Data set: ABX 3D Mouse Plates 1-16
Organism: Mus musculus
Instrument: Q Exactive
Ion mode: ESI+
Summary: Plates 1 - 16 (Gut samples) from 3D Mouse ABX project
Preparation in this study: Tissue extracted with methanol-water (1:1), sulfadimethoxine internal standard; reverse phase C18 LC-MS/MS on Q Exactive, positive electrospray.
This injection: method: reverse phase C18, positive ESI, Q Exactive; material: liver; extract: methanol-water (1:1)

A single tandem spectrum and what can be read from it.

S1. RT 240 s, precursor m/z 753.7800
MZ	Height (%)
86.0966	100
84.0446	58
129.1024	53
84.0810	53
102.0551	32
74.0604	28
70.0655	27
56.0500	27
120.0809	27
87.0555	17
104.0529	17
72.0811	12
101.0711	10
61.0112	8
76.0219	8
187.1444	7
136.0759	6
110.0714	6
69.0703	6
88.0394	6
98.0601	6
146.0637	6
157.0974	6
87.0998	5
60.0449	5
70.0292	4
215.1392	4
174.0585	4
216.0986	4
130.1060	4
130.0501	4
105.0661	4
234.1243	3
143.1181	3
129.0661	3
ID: Small ions: 129.1024 C6H13N2O+, 86.0966 C5H12N+, 84.0446 C4H6NO+. Possible markers: 86.0966 (leucine or isoleucine immonium), 84.0446 (glutamate or glutamine fragment). Formula candidates: C48H101N2O3+, score 0.26. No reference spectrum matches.
